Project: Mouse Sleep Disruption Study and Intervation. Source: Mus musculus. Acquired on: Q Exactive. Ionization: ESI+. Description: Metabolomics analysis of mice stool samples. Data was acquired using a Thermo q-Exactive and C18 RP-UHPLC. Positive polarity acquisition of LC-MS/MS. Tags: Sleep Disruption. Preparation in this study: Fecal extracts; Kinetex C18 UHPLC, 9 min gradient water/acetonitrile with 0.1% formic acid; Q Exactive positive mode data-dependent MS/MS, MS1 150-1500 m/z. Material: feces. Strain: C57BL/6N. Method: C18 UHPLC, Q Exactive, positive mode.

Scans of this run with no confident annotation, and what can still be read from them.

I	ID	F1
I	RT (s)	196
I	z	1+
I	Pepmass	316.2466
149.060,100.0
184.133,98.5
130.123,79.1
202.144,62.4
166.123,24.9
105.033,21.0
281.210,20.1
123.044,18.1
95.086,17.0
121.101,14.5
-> Neutral losses: H2O + NH3 to 281.210. Tentative formulas, best first: C17H34NO4+ (89% of fragment height). Top candidate: [M+H]+ of C17H33NO4. Assuming C17H34NO4+: peaks explained: 281.210 C17H29O3+, 202.144 C10H20NO3+, 184.133 C10H18NO2+, 166.123 C10H16NO+, 149.060 C9H9O2+, 130.123 C7H16NO+, 123.044 C7H7O2+, 121.101 C9H13+, 105.033 C7H5O+, 95.086 C7H11+.

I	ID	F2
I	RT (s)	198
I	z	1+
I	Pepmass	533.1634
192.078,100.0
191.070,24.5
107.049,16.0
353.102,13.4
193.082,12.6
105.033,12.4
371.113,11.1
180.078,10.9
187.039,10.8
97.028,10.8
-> Neutral losses: C6H10O5 to 371.113, C6H12O6 to 353.102. Tentative formulas, best first: C26H29O12+ (95% of fragment height). Top candidate: [M+H]+ of C26H28O12. Assuming C26H29O12+: fragment formulas: 371.113 C20H19O7+, 353.102 C20H17O6+, 191.070 C11H11O3+, 187.039 C11H7O3+, 107.049 C7H7O+, 105.033 C7H5O+, 97.028 C5H5O2+.

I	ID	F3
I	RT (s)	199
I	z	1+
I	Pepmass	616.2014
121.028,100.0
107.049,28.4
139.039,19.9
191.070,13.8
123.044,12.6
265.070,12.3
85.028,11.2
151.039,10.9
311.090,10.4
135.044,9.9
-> Best ion formula, uncertain: C30H34NO13+.
Annotated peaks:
- m/z 85.028 C4H5O2+
- m/z 107.049 C7H7O+
- m/z 121.028 C7H5O2+
- m/z 123.044 C7H7O2+
- m/z 135.044 C8H7O2+
- m/z 139.039 C7H7O3+
- m/z 151.039 C8H7O3+
- m/z 191.070 C11H11O3+
- m/z 265.070 C13H13O6+
- m/z 311.090 C18H15O5+
Chance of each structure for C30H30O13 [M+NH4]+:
- CC12OC3OC4(O)C5CC1(OC1OC(COC(=O)c6ccc(O)cc6)C(O)C(O)C1O)C5(COC(=O)c1ccccc1)C342: 0.18
- CC12OC3OC4(O)C5CC1(OC1OC(COC(=O)c6ccccc6)C(O)C(O)C1O)C5(COC(=O)c1ccc(O)cc1)C342: 0.09
- none of these: 0.73

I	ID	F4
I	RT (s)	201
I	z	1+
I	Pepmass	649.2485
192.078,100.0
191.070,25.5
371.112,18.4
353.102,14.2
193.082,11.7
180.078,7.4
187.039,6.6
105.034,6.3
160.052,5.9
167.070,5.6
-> Best ion formula, uncertain: C32H41O14+.
Annotated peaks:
- m/z 105.034 C7H5O+
- m/z 167.070 C9H11O3+
- m/z 187.039 C11H7O3+
- m/z 191.070 C11H11O3+
- m/z 192.078 C11H12O3+•
- m/z 353.102 C20H17O6+
- m/z 371.112 C20H19O7+

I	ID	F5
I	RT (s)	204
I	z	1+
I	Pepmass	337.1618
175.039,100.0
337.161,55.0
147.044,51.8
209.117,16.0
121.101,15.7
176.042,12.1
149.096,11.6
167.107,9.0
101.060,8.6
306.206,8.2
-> Best ion formula, uncertain: C13H25N2O8+. The call may need more than this one scan.
Annotated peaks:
- m/z 101.060 C5H9O2+
- m/z 121.101 C9H13+
- m/z 147.044 C9H7O2+
- m/z 149.096 C10H13O+
- m/z 167.107 C10H15O2+
- m/z 175.039 C10H7O3+
- m/z 209.117 C12H17O3+
- m/z 337.161 C13H25N2O8+ precursor
Chance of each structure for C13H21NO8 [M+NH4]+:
- CC(=O)N1CCCC1C(=O)OC1OC(CO)C(O)C(O)C1O (in silico): 0.11
- none of these: 0.89

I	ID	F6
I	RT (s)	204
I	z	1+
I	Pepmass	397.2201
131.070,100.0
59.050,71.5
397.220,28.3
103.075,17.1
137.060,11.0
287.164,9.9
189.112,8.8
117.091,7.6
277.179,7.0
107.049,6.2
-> Tentative formulas, best first: C21H33O7+ (97% of fragment height); C19H34NaO7+ (97% of fragment height). Assuming C21H33O7+: assigned ions: 287.164 C18H23O3+, 277.179 C17H25O3+, 189.112 C9H17O4+, 137.060 C8H9O2+, 131.070 C6H11O3+, 117.091 C6H13O2+, 107.049 C7H7O+, 103.075 C5H11O2+, 59.050 C3H7O+.

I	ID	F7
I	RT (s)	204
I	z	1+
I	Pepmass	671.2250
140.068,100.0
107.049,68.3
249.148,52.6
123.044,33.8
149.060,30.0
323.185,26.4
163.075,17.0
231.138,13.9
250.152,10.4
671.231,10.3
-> No annotation.

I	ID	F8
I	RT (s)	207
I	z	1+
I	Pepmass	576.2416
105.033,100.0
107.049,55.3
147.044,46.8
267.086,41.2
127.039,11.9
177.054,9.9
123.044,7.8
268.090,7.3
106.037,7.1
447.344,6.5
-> Best ion formula, uncertain: C29H38NO11+.
Annotated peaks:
- m/z 105.033 C7H5O+
- m/z 107.049 C7H7O+
- m/z 123.044 C7H7O2+
- m/z 127.039 C6H7O3+
- m/z 147.044 C9H7O2+
- m/z 177.054 C10H9O3+
- m/z 267.086 C13H15O6+

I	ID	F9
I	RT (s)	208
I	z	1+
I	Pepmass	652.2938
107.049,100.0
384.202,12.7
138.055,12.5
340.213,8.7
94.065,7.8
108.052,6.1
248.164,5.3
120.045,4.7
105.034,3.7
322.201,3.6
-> Best ion formula, uncertain: C34H40F2N5O6+.
Annotated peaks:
- m/z 94.065 C6H8N+
- m/z 107.049 C7H7O+
- m/z 138.055 C7H8NO2+

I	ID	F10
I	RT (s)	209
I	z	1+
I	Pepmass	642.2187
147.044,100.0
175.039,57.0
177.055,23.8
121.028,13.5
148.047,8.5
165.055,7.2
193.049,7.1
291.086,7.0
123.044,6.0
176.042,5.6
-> Best ion formula, uncertain: C32H36NO13+.
Annotated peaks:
- m/z 121.028 C7H5O2+
- m/z 123.044 C7H7O2+
- m/z 147.044 C9H7O2+
- m/z 165.055 C9H9O3+
- m/z 175.039 C10H7O3+
- m/z 177.055 C10H9O3+
- m/z 193.049 C10H9O4+
- m/z 291.086 C15H15O6+

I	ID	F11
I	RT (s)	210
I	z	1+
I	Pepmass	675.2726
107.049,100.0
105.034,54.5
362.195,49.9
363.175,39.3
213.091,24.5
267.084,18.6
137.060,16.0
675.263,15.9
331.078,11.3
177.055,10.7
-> Not annotated.

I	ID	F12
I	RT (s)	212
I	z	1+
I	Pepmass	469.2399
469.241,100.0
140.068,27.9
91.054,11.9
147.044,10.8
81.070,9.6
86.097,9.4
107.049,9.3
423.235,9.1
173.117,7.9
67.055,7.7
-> Neutral losses: CH2O2 to 423.235. Small ions: 91.054 C7H7+, 86.097 C5H12N+, 81.070 C6H9+, 67.055 C5H7+.

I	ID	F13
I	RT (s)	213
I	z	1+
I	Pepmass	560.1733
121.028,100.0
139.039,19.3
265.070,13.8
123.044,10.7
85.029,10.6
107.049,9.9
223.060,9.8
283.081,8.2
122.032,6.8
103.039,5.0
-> Small ions: 85.029 C4H5O2+. Tentative formulas, best first: C25H31NNaO12+ (96% of fragment height).

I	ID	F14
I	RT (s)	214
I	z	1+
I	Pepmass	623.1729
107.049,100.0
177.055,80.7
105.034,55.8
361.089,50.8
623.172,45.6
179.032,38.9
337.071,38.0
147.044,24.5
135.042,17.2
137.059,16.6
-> No confident match or formula.

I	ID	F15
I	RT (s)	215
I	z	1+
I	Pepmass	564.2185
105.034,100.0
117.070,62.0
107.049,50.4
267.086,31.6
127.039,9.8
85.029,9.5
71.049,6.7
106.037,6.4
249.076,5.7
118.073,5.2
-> Small ions: 117.070 C9H9+, 85.029 C4H5O2+, 71.049 C4H7O+.

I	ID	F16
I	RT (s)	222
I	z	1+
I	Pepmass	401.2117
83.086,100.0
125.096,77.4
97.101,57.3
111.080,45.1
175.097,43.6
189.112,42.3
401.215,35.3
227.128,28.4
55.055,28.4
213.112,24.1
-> Small ions: 97.101 C7H13+, 83.086 C6H11+, 55.055 C4H7+.

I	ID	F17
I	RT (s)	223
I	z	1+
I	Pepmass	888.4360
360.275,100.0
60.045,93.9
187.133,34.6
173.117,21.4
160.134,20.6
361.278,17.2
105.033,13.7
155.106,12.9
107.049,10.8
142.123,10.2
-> Small ions: 160.134 C8H18NO2+, 142.123 C8H16NO+, 107.049 C7H7O+, 60.045 C2H6NO+.

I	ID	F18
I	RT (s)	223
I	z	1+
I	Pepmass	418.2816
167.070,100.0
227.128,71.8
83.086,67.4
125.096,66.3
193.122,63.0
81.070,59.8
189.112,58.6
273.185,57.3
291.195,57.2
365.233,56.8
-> Small ions: 83.086 C6H11+, 81.070 C6H9+. Tentative formulas, best first: C21H40NO7+ (100% of fragment height).

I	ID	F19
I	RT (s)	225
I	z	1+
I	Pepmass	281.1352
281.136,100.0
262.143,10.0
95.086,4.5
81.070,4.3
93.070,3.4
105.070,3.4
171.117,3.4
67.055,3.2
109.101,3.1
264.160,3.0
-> The ion is C13H22NaO5+. Another ion of the same compound would help confirm this.
Annotated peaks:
- m/z 67.055 C5H7+
- m/z 81.070 C6H9+
- m/z 93.070 C7H9+
- m/z 95.086 C7H11+
- m/z 105.070 C8H9+
- m/z 109.101 C8H13+
- m/z 281.136 C13H22NaO5+ precursor

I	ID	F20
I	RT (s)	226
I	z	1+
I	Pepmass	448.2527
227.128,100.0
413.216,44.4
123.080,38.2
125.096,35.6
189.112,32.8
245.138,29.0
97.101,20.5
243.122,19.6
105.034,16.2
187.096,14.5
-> Best ion formula, uncertain: C21H38NO9+.
Annotated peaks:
- m/z 97.101 C7H13+
- m/z 105.034 C7H5O+
- m/z 123.080 C8H11O+
- m/z 125.096 C8H13O+
- m/z 187.096 C9H15O4+
- m/z 189.112 C9H17O4+
- m/z 227.128 C12H19O4+
- m/z 243.122 C12H19O5+
- m/z 245.138 C12H21O5+
- m/z 413.216 C21H33O8+ loss of H2O + NH3

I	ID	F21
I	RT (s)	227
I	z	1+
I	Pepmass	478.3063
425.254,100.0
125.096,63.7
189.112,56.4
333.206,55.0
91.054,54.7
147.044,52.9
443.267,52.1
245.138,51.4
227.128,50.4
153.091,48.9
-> Small ions: 91.054 C7H7+.

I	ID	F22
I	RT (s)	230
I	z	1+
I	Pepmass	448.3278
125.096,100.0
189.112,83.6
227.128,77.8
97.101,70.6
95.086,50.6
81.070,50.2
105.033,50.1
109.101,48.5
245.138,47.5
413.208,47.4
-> Small ions: 109.101 C8H13+, 97.101 C7H13+, 95.086 C7H11+, 81.070 C6H9+. Tentative formulas, best first: C23H46NO7+ (91% of fragment height).

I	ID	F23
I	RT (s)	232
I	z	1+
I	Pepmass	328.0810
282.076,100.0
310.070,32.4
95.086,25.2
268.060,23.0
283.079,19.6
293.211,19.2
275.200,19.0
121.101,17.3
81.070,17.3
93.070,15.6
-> Neutral losses: H2O to 310.070, CH2O2 to 282.076, C2H4O2 to 268.060. Small ions: 121.101 C9H13+, 95.086 C7H11+, 93.070 C7H9+, 81.070 C6H9+.

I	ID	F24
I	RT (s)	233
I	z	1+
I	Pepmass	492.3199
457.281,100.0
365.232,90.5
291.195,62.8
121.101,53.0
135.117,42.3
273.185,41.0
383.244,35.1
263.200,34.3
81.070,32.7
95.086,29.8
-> Small ions: 135.117 C10H15+, 121.101 C9H13+, 95.086 C7H11+, 81.070 C6H9+.

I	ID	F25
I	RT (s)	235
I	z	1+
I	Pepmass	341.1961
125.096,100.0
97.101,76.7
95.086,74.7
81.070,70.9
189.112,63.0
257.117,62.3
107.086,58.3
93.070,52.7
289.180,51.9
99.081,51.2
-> Small ions: 107.086 C8H11+, 97.101 C7H13+, 95.086 C7H11+, 93.070 C7H9+, 81.070 C6H9+.

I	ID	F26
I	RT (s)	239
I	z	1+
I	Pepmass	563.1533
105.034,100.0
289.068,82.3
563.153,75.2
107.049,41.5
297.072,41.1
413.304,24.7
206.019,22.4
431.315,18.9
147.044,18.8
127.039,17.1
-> Not annotated.

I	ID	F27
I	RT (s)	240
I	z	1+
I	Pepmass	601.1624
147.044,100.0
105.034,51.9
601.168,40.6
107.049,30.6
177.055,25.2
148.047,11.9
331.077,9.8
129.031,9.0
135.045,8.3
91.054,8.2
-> Small ions: 91.054 C7H7+.

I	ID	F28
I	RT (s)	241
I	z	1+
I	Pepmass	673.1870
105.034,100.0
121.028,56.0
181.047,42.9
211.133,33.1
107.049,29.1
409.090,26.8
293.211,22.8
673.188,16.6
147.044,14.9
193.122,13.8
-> Tentative formulas, best first: C34H34NaO13+ (97% of fragment height).

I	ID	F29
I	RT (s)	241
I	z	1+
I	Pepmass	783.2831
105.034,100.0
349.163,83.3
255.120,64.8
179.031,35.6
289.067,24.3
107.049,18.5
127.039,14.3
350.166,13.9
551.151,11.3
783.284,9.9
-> Small ions: 107.049 C7H7O+.

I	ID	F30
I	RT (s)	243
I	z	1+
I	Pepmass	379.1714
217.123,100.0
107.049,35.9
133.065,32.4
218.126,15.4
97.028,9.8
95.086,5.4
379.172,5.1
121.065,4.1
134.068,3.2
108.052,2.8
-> Tentative formulas, best first: C15H27N2O9+ (95% of fragment height). Top candidate: [M+H]+ of C15H26N2O9. Assuming C15H27N2O9+: peaks explained: 217.123 C14H17O2+, 133.065 C9H9O+, 121.065 C8H9O+, 107.049 C7H7O+, 97.028 C5H5O2+, 95.086 C7H11+.

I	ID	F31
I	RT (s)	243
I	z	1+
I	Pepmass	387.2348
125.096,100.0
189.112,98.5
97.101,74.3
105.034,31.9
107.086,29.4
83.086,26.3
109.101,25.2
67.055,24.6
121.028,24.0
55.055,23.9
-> Best ion formula, uncertain: C20H35O7+.
Annotated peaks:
- m/z 55.055 C4H7+
- m/z 67.055 C5H7+
- m/z 83.086 C6H11+
- m/z 97.101 C7H13+
- m/z 105.034 C7H5O+
- m/z 107.086 C8H11+
- m/z 109.101 C8H13+
- m/z 121.028 C7H5O2+
- m/z 125.096 C8H13O+
- m/z 189.112 C9H17O4+

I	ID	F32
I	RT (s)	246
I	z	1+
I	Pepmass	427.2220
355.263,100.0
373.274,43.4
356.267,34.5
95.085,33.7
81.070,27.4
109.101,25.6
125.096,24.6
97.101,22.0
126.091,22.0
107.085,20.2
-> Small ions: 109.101 C8H13+, 107.085 C8H11+, 97.101 C7H13+, 95.085 C7H11+, 81.070 C6H9+.

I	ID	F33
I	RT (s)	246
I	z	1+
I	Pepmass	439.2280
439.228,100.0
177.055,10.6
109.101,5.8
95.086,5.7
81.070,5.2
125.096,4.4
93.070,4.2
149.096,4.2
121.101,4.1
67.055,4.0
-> Small ions: 121.101 C9H13+, 109.101 C8H13+, 95.086 C7H11+, 93.070 C7H9+, 81.070 C6H9+, 67.055 C5H7+.

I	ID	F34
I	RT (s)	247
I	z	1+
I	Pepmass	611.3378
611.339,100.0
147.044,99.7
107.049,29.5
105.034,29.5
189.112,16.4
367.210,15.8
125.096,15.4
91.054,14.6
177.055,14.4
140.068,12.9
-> Small ions: 91.054 C7H7+.
